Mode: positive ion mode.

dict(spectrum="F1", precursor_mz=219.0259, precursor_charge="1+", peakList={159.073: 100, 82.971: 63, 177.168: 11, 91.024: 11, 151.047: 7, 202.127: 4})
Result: Reads as inorganic or metal-containing ion. A better scan would help confirm this. RT = 1.9 min

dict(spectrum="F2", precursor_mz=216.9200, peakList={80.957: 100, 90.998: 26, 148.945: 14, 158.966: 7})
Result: Reads as inorganic or metal-containing ion. A better scan would help confirm this. RT = 1.8 min

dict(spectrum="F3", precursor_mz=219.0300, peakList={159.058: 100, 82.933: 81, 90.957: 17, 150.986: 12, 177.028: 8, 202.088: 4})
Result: Reads as inorganic or metal-containing ion. A better scan would help confirm this. RT = 1.8 min

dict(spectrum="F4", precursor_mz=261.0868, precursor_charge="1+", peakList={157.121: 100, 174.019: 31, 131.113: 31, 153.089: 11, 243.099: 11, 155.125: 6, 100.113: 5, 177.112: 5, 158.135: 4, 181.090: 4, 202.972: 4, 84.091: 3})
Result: The ion is C8H18N2NaO4S+. A better scan would help confirm this. RT = 1.8 min

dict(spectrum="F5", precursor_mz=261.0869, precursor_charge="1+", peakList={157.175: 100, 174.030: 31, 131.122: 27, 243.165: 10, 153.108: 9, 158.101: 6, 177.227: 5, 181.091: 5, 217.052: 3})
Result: The ion is C8H18N2NaO4S+. A better scan would help confirm this. Much of the strong signal is not assigned to this ion. RT = 1.8 min

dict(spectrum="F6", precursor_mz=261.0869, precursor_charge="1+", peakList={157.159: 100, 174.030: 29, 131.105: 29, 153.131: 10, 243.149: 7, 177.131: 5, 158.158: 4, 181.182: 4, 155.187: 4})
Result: The ion is C8H18N2NaO4S+. A better scan would help confirm this. Much of the strong signal is not assigned to this ion. RT = 1.9 min

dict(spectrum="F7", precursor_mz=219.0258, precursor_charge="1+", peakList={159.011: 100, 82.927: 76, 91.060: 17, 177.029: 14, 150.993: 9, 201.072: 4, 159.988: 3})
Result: Reads as inorganic or metal-containing ion. A better scan would help confirm this. RT = 1.8 min

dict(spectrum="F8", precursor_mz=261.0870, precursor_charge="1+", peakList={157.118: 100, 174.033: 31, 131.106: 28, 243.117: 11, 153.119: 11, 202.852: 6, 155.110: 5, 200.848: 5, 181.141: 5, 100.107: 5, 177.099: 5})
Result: The ion is C8H18N2NaO4S+. A better scan would help confirm this. RT = 1.8 min

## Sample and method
Species: Homo sapiens
MS platform: LTQ Orbitrap Velos (Thermo Scientific)
Material: maternal plasma
Title: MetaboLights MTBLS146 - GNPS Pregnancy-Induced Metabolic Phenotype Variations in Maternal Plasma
